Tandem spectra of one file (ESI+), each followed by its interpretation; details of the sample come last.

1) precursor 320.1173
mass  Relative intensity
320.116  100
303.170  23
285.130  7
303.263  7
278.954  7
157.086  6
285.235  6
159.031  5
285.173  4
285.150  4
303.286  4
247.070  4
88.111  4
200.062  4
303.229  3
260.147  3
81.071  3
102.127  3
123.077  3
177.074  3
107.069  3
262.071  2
By mass alone: 102.127 C6H16N+, 88.111 C5H14N+, 81.071 C6H9+. RT 0.4 min.

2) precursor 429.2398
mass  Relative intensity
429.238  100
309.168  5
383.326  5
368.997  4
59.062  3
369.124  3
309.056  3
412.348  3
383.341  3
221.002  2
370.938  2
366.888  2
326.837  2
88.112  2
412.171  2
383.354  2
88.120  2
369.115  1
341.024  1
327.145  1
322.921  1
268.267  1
By mass alone: 88.112 C5H14N+. RT 0.4 min.

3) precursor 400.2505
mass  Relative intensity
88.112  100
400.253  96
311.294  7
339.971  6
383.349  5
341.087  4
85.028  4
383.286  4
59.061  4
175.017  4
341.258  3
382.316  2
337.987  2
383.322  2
Tentative formulas, best first: C21H38NO4S+ (47% of fragment height). By mass alone: 88.112 C5H14N+. RT 1.6 min.

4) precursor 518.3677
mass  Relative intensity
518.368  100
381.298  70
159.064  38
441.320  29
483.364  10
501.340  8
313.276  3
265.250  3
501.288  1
Tentatively 2,3-diacetyloxypropyl 12-acetyloxyoctadecanoate, CCCCCCC(CCCCCCCCCCC(=O)OCC(COC(C)=O)OC(C)=O)OC(C)=O or a related isomer (C27H48O8, [M+NH4]+). RT 2.0 min.
Chance of each structure for C27H48O8 [M+NH4]+: 2,3-diacetyloxypropyl 12-acetyloxyoctadecanoate, CCCCCCC(CCCCCCCCCCC(=O)OCC(COC(C)=O)OC(C)=O)OC(C)=O 0.39; 1,3-diacetyloxypropan-2-yl 12-acetyloxyoctadecanoate, CCCCCCC(CCCCCCCCCCC(=O)OC(COC(C)=O)COC(C)=O)OC(C)=O 0.07; 2,3-diacetyloxypropyl 10-acetyloxyoctadecanoate, CCCCCCCCC(CCCCCCCCC(=O)OCC(COC(C)=O)OC(C)=O)OC(C)=O 0.04; other 0.50

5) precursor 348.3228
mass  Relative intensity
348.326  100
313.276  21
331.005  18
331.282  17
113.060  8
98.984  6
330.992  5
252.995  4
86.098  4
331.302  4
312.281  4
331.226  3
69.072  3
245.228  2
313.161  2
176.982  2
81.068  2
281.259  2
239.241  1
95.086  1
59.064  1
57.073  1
Assigned ions: 331.302 C23H39O+, 245.228 C18H29+, 95.086 C7H11+, 86.098 C5H12N+. Best ion formula, uncertain: C23H42NO+. RT 3.4 min.

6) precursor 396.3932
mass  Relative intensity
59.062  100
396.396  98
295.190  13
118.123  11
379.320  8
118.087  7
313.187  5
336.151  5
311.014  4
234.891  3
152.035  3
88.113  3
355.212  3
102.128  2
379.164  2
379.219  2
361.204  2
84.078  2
By mass alone: 118.123 C6H16NO+, 118.087 C5H12NO2+. RT 3.5 min.

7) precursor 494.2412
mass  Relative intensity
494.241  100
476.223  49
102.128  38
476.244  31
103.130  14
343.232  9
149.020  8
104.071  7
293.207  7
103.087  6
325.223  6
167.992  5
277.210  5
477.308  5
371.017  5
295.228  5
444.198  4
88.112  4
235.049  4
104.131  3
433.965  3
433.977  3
By mass alone: 104.071 C4H10NO2+, 103.087 C4H11N2O+, 102.128 C6H16N+. RT 4.6 min.

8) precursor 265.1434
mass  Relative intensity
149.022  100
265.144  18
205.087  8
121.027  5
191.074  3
Fragment formulas: 205.087 C12H13O3+, 149.022 C8H5O3+, 121.027 C7H5O2+. Tentatively CCCCOC(=O)c1ccccc1C(=O)OCCC or a related isomer (C15H20O4, [M+H]+). RT 4.6 min.
Chance of each structure for C15H20O4 [M+H]+: CCCCOC(=O)c1ccccc1C(=O)OCCC 0.26; other 0.74

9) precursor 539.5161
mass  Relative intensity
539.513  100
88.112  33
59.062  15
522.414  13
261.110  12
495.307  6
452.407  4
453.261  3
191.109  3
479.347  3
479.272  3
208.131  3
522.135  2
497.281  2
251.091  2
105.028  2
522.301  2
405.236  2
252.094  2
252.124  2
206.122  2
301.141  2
By mass alone: 88.112 C5H14N+, 59.062 C2H7N2+. RT 5.5 min.

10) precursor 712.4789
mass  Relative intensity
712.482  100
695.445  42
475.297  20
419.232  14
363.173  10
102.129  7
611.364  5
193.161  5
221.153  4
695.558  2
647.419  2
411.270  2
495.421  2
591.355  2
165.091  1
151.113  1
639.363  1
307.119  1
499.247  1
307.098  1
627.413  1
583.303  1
Tentative formulas, best first: C42H66NO8+ (88% of fragment height). By mass alone: 102.129 C6H16N+. RT 6.1 min.

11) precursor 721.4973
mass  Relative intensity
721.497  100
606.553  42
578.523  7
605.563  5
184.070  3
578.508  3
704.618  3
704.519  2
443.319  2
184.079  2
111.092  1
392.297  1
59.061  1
Best ion formula, uncertain: C40H74KO8+. Another ion of the same compound would help confirm this. RT 6.3 min.

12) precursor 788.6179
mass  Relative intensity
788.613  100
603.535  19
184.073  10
Best ion formula, uncertain: C44H87NO8P+. This scan alone may not settle the call. RT 6.6 min.

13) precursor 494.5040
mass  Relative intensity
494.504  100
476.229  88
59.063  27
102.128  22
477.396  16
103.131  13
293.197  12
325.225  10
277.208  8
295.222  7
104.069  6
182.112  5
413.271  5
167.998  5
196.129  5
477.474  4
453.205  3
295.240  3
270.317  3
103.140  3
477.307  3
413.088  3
By mass alone: 104.069 C4H10NO2+, 102.128 C6H16N+. RT 6.6 min.

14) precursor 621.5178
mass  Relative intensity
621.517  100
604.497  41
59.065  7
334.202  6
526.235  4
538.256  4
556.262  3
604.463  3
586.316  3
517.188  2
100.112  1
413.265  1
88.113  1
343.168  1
Tentative formulas, best first: C37H69N2O5+ (43% of fragment height). RT 6.7 min.

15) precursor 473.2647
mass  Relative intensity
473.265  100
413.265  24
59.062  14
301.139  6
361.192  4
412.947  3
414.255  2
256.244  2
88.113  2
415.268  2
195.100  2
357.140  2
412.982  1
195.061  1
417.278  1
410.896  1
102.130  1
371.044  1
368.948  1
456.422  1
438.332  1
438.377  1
Tentative formulas, best first: C26H37N2O6+ (64% of fragment height). By mass alone: 88.113 C5H14N+, 59.062 C2H7N2+. RT 6.8 min.

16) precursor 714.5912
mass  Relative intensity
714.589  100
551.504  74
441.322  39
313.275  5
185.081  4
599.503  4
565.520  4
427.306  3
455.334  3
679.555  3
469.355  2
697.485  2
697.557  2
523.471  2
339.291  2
Peaks explained: 551.504 C35H67O4+, 441.322 C25H45O6+, 313.275 C19H37O3+. C41H80NO8+; most likely C41H76O8 as [M+NH4]+. No structure assigned. RT 7.0 min.

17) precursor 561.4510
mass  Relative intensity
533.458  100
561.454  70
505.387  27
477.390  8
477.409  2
Tentative formulas, best first: C35H61O5+ (86% of fragment height). If right, neutral C35H60O5, [M+H]+. If C35H61O5+: assigned ions: 533.458 C34H61O4+, 505.387 C31H53O5+. Mass differences fit CO to 533.458, C4H8 to 505.387. RT 7.2 min.

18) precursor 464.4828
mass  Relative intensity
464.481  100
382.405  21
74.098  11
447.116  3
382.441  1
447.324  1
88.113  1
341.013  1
Tentative formulas, best first: C31H62NO+ (73% of fragment height). If right, neutral C31H61NO, [M+H]+. If C31H62NO+: peaks explained: 382.441 C26H56N+, 382.405 C25H52NO+, 74.098 C4H12N+. RT 7.3 min.

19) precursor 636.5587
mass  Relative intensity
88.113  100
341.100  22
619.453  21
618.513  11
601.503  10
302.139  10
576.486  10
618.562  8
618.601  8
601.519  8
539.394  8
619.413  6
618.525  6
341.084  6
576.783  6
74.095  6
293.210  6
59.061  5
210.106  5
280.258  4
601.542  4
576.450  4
Ion formula C39H74NO5+; adduct and structure open. This scan alone may not settle the call. RT 7.3 min.

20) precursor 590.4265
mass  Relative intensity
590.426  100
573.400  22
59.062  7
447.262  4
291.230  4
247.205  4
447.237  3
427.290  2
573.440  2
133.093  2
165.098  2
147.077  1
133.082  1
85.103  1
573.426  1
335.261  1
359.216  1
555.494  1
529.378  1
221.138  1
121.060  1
Assigned ions: 573.400 C31H57O9+, 447.262 C22H39O9+, 291.230 C19H31O2+. Tentatively CCCCCCCCCc1ccc(OCCOCCOCCOCCOCCOCCOCCOCCO)cc1 or a related isomer (C31H56O9, [M+NH4]+). RT 8.2 min.
Chance of each structure for C31H56O9 [M+NH4]+: CCCCCCCCCc1ccc(OCCOCCOCCOCCOCCOCCOCCOCCO)cc1 0.43; CCCCCCC(C)(C)c1ccc(OCCOCCOCCOCCOCCOCCOCCOCCO)cc1 0.11; CCCCC(CCCC)c1ccc(OCCOCCOCCOCCOCCOCCOCCOCCO)cc1 0.04; CCC(C)CCC(CC)c1ccc(OCCOCCOCCOCCOCCOCCOCCOCCO)cc1 0.04; other 0.38

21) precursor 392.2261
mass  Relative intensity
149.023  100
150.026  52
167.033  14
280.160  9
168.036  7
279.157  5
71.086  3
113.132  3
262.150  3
Best ion formula, uncertain: C22H34NO3S+. This spectrum alone may not be enough to confirm it. RT 8.3 min.

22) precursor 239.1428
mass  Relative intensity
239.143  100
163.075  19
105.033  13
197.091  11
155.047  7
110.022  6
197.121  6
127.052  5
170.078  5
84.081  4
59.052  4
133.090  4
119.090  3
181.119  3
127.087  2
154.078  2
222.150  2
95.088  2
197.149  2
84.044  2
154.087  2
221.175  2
No confident match or formula. RT 8.3 min.

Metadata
Source: Mus musculus
Strain: C57BL/6
Time: 24 weeks of age
Treatment: control diet
Material: dorsal root ganglia
Data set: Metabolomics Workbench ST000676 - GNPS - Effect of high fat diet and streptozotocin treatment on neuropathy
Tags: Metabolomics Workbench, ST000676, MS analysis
